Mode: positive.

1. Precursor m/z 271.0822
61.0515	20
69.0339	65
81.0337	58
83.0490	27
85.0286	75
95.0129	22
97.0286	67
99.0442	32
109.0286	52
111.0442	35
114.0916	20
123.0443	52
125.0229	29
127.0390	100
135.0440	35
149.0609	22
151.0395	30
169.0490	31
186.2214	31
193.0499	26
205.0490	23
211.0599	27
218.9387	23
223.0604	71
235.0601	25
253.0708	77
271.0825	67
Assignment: Tentative composition C12H15O7+. Confidence 0.80. Elutes at 7.4 min.
Annotated peaks: 271.0825 precursor; 253.0708 C12H13O6+ (H2O lost); 235.0601 C12H11O5+ (2 H2O lost); 223.0604 C11H11O5+ (CH4O2 lost); 211.0599 C10H11O5+ (C2H4O2 lost); 205.0490 C11H9O4+ (CH6O3 lost); 193.0499 C10H9O4+ (C2H6O3 lost); 169.0490 C8H9O4+ (C4H6O3 lost); 151.0395 C8H7O3+ (C4H8O4 lost); 135.0440 C8H7O2+ (C4H8O5 lost); 127.0390 C6H7O3+ (C6H8O4 lost); 125.0229 C6H5O3+ (C6H10O4 lost); 123.0443 C7H7O2+ (C5H8O5 lost); 111.0442 C6H7O2+ (C6H8O5 lost); 109.0286 C6H5O2+ (C6H10O5 lost); 99.0442 C5H7O2+ (C7H8O5 lost); 97.0286 C5H5O2+ (C7H10O5 lost); 95.0129 C5H3O2+ (C7H12O5 lost); 85.0286 C4H5O2+ (C8H10O5 lost); 83.0490 C5H7O+ (C7H8O6 lost); 81.0337 C5H5O+ (C7H10O6 lost); 69.0339 C4H5O+

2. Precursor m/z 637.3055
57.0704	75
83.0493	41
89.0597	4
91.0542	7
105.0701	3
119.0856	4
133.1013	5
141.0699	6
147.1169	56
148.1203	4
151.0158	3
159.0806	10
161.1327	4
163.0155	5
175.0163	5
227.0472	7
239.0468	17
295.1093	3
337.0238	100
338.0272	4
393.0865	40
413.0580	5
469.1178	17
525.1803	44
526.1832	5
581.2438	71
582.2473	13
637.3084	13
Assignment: Tentative composition C33H51O8P2+. Confidence 0.66. Elutes at 8.0 min.
Structure candidates for C33H50O8P2 [M+H]+, most likely first: CC(C)(C)c1ccc(OP2(=O)OCC3(CO2)COP(=O)(Oc2ccc(C(C)(C)C)cc2C(C)(C)C)OC3)c(C(C)(C)C)c1 (49%); not listed (51%)
Annotated peaks: 637.3084 precursor; 581.2438 C29H43O8P2+ (C4H8 lost); 525.1803 C25H35O8P2+ (C8H16 lost); 469.1178 C21H27O8P2+ (C12H24 lost); 393.0865 C15H23O8P2+; 337.0238 C11H15O8P2+; 239.0468 C11H12O4P+; 227.0472 C10H12O4P+; 175.0163 C6H8O4P+; 163.0155 C5H8O4P+; 159.0806 C11H11O+; 147.1169 C11H15+; 141.0699 C11H9+; 133.1013 C10H13+; 91.0542 C7H7+; 83.0493 C5H7O+; 57.0704 C4H9+

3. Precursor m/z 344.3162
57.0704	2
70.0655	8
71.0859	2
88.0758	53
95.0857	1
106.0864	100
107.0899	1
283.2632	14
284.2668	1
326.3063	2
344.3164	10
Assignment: Likely N,N-bis(2-hydroxyethyl)hexadecanamide, CCCCCCCCCCCCCCCC(=O)N(CCO)CCO or a close isomer (C20H41NO3, [M+H]+). Likely class: Fatty Acyls. Confidence 0.78. Elutes at 7.1 min.
Structure candidates for C20H41NO3 [M+H]+, most likely first: N,N-bis(2-hydroxyethyl)hexadecanamide, CCCCCCCCCCCCCCCC(=O)N(CCO)CCO (78%); not listed (22%)
Annotated peaks: 344.3164 precursor; 283.2632 C18H35O2+ (C2H7NO lost); 106.0864 C4H12NO2+; 88.0758 C4H10NO+; 70.0655 C4H8N+

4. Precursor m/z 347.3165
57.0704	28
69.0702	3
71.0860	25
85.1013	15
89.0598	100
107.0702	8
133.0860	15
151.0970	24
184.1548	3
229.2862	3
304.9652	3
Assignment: [M+H]+ of C20H42O4; a weak lead is 2-[2-(2-tetradecoxyethoxy)ethoxy]ethanol, CCCCCCCCCCCCCCOCCOCCOCCO or something close to it. Confidence 0.53. Elutes at 7.2 min.
Structure candidates for C20H42O4 [M+H]+, most likely first: 2-[2-(2-tetradecoxyethoxy)ethoxy]ethanol, CCCCCCCCCCCCCCOCCOCCOCCO (41%); not listed (59%)
Annotated peaks: 151.0970 C6H15O4+ (C14H28 lost); 107.0702 C4H11O3+; 85.1013 C6H13+; 71.0860 C5H11+; 57.0704 C4H9+

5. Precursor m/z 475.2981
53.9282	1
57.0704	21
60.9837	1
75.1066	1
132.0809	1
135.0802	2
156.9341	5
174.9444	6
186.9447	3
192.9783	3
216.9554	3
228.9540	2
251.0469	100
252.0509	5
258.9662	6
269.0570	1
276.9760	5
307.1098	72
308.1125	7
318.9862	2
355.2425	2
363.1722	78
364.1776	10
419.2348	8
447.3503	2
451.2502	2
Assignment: Tentatively bis(2,4-ditert-butylphenyl) hydrogen phosphate, CC(C)(C)c1ccc(OP(=O)(O)Oc2ccc(C(C)(C)C)cc2C(C)(C)C)c(C(C)(C)C)c1 (C28H43O4P, [M+H]+). Confidence 0.56. Elutes at 7.8 min.
Structure candidates for C28H43O4P [M+H]+, most likely first: bis(2,4-ditert-butylphenyl) hydrogen phosphate, CC(C)(C)c1ccc(OP(=O)(O)Oc2ccc(C(C)(C)C)cc2C(C)(C)C)c(C(C)(C)C)c1 (56%); not listed (44%)
Annotated peaks: 419.2348 C24H36O4P+ (C4H8 lost); 363.1722 C20H28O4P+ (C8H16 lost); 307.1098 C16H20O4P+ (C12H24 lost); 251.0469 C12H12O4P+; 57.0704 C4H9+

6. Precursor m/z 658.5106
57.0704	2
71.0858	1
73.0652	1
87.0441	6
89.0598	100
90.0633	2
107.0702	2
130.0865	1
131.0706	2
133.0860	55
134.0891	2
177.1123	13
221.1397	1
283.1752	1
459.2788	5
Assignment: C33H72NO11+; most likely C33H68O11 as [M+NH4]+. No structure assigned. Confidence 0.78. Elutes at 7.2 min.
Structure candidates for C33H68O11 [M+NH4]+, most likely first: C13-Alcohol-10-ethoxylate, CCCCCCCCCCCCCOCCOCCOCCOCCOCCOCCOCCOCCOCCOCCO (23%); CCCCCCCCCCCC(C)OCCOCCOCCOCCOCCOCCOCCOCCOCCOCCO (20%); CC(C)CCCCCCCCCCOCCOCCOCCOCCOCCOCCOCCOCCOCCOCCO (5%); not listed (52%)
Annotated peaks: 177.1123 C8H17O4+; 133.0860 C6H13O3+; 89.0598 C4H9O2+; 87.0441 C4H7O2+

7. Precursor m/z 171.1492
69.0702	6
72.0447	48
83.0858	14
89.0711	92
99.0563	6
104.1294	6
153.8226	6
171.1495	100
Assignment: C9H19N2O+; most likely C9H18N2O as [M+H]+. No structure assigned. Confidence 0.89. Elutes at 7.8 min.
Structure candidates for C9H18N2O [M+H]+, most likely first: 3-Cyclohexyl-1,1-dimethylurea, CN(C)C(=O)NC1CCCCC1 (14%); not listed (86%)
Annotated peaks: 171.1495 precursor; 99.0563 C4H7N2O+ (C5H12 lost); 89.0711 C3H9N2O+ (C6H10 lost); 83.0858 C6H11+ (C3H8N2O lost); 72.0447 C3H6NO+ (C6H13N lost); 69.0702 C5H9+ (C4H10N2O lost)

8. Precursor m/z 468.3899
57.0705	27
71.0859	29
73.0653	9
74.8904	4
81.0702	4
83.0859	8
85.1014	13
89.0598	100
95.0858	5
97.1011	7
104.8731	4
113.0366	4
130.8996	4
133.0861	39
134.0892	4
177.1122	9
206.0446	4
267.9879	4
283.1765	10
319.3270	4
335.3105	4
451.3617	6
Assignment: [M+NH4]+ of C24H50O7; a weak lead is Hexaethylene glycol monododecyl ether, CCCCCCCCCCCCOCCOCCOCCOCCOCCOCCO or something close to it. Confidence 0.52. Elutes at 7.1 min.
Structure candidates for C24H50O7 [M+NH4]+, most likely first: Hexaethylene glycol monododecyl ether, CCCCCCCCCCCCOCCOCCOCCOCCOCCOCCO (34%); not listed (66%)
Annotated peaks: 283.1765 C12H27O7+ (C12H27N lost); 97.1011 C7H13+; 95.0858 C7H11+; 85.1014 C6H13+; 83.0859 C6H11+; 81.0702 C6H9+; 73.0653 C4H9O+; 71.0859 C5H11+; 57.0705 C4H9+

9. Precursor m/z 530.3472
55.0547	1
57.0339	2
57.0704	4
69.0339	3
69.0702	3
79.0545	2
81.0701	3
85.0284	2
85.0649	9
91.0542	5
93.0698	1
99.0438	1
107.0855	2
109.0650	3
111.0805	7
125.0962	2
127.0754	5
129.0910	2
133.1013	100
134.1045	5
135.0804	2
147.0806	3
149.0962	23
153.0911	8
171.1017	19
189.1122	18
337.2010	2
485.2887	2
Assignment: C31H48NO6+; most likely C31H44O6 as [M+NH4]+. No structure assigned. Confidence 0.90. Elutes at 7.4 min.
Annotated peaks: 189.1122 C9H17O4+; 171.1017 C9H15O3+; 153.0911 C9H13O2+; 149.0962 C10H13O+; 133.1013 C10H13+; 127.0754 C7H11O2+; 111.0805 C7H11O+; 91.0542 C7H7+; 85.0649 C5H9O+

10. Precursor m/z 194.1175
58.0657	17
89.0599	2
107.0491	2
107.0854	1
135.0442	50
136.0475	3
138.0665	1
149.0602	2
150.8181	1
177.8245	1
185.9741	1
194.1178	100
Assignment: C11H16NO2+; most likely C11H16NO2 as [M]+. No structure assigned. Confidence 0.87. Elutes at 7.3 min.
Structure candidates for C11H16NO2 [M]+, most likely first: (4-carboxyphenyl)methyl-trimethylazanium, C[N+](C)(C)Cc1ccc(C(=O)O)cc1 (55%); (3-carboxyphenyl)methyl-trimethylazanium, C[N+](C)(C)Cc1cccc(C(=O)O)c1 (6%); not listed (39%)
Annotated peaks: 194.1178 precursor; 135.0442 C8H7O2+ (C3H9N lost); 107.0491 C7H7O+ (C4H9NO lost); 58.0657 C3H8N+ (C8H8O2 lost)

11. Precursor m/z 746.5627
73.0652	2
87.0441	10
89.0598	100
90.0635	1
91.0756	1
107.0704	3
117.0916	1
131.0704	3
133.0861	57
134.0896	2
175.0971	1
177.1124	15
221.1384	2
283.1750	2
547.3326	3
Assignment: Tentative composition C37H80NO13+. Confidence 0.66. Elutes at 7.2 min.
Structure candidates for C37H76O13 [M+NH4]+, most likely first: CCCCCCCCCCCCCOCCOCCOCCOCCOCCOCCOCCOCCOCCOCCOCCOCCO (16%); CCCCCCCCCCCC(C)OCCOCCOCCOCCOCCOCCOCCOCCOCCOCCOCCOCCO (in silico) (6%); not listed (78%)
Annotated peaks: 177.1124 C8H17O4+; 133.0861 C6H13O3+; 89.0598 C4H9O2+; 87.0441 C4H7O2+

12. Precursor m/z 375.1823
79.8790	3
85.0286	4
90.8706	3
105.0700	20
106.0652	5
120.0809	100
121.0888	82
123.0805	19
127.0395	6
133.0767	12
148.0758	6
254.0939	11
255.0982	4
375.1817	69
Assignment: C22H23N4O2+; most likely C22H22N4O2 as [M+H]+. No structure assigned. Confidence 0.94. Elutes at 8.0 min.
Structure candidates for C22H22N4O2 [M+H]+, most likely first: 4,6-bis[(2,4-dimethylphenyl)diazenyl]benzene-1,3-diol, Cc1ccc(N=Nc2cc(N=Nc3ccc(C)cc3C)c(O)cc2O)c(C)c1 (10%); Cc1ccc(NN=c2ccc(=O)c(=NNc3ccc(C)cc3C)c2=O)c(C)c1 (10%); not listed (80%)
Annotated peaks: 375.1817 precursor; 148.0758 C9H10NO+; 133.0767 C8H9N2+; 123.0805 C8H11O+; 121.0888 C8H11N+•; 120.0809 C8H10N+; 106.0652 C7H8N+; 105.0700 C8H9+; 85.0286 C4H5O2+

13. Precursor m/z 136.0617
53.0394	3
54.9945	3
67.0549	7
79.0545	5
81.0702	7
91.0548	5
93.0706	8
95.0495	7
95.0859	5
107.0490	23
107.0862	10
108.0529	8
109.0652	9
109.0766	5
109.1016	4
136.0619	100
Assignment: Tentative composition C5H6N5+. Elutes at 7.6 min.

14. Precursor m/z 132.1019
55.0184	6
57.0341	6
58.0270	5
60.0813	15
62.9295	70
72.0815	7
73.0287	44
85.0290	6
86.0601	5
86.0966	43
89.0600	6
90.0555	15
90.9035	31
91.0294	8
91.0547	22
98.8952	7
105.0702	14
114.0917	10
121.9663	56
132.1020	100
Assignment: Tentative composition C6H14NO2+. Elutes at 7.5 min.

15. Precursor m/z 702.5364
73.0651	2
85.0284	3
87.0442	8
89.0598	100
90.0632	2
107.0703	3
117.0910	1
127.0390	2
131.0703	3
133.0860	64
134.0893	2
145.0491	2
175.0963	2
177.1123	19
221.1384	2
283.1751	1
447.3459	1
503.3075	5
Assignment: Tentative composition C35H76NO12+. Confidence 0.58. Elutes at 7.2 min.
Structure candidates for C35H72O12 [M+NH4]+, most likely first: CCCCCCCCCCCCCOCCOCCOCCOCCOCCOCCOCCOCCOCCOCCOCCO (41%); not listed (59%)
Annotated peaks: 503.3075 C22H47O12+ (C13H29N lost); 177.1123 C8H17O4+; 133.0860 C6H13O3+; 89.0598 C4H9O2+; 87.0442 C4H7O2+

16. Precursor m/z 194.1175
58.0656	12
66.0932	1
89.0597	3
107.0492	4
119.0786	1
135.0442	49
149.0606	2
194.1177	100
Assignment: C11H16NO2+; most likely C11H16NO2 as [M]+. No structure assigned. Confidence 0.88. Elutes at 7.8 min.
Structure candidates for C11H16NO2 [M]+, most likely first: (4-carboxyphenyl)methyl-trimethylazanium, C[N+](C)(C)Cc1ccc(C(=O)O)cc1 (56%); (3-carboxyphenyl)methyl-trimethylazanium, C[N+](C)(C)Cc1cccc(C(=O)O)c1 (6%); not listed (38%)
Annotated peaks: 194.1177 precursor; 135.0442 C8H7O2+ (C3H9N lost); 107.0492 C7H7O+ (C4H9NO lost); 58.0656 C3H8N+ (C8H8O2 lost)

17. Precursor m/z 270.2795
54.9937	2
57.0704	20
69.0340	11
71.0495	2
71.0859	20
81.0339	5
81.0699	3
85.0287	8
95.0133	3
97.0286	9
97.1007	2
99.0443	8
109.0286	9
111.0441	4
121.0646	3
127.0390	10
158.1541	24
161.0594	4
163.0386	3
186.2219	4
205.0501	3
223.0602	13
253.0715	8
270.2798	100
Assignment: Tentative composition C17H36NO+. Elutes at 7.8 min.

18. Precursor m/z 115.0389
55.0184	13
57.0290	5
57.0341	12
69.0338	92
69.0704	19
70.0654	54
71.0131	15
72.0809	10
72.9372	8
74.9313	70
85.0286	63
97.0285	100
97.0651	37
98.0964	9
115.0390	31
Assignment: Precursor loses H2O to 97.0285, CH2O to 85.0286, CH2O2 to 69.0338, C2H4O2 to 55.0184. By mass alone: 97.0285 C5H5O2+, 85.0286 C4H5O2+, 71.0131 C3H3O2+, 69.0338 C4H5O+, 57.0341 C3H5O+, 55.0184 C3H3O+. Elutes at 7.4 min.

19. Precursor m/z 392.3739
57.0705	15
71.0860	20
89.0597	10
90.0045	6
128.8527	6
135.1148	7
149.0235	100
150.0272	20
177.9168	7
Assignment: C22H50NO4+; most likely C22H46O4 as [M+NH4]+. No structure assigned. Elutes at 7.3 min.

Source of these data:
Acquired on: Q Exactive
Run details: run type: medium control
Study: Cheese culture extracts 20190516
Accession: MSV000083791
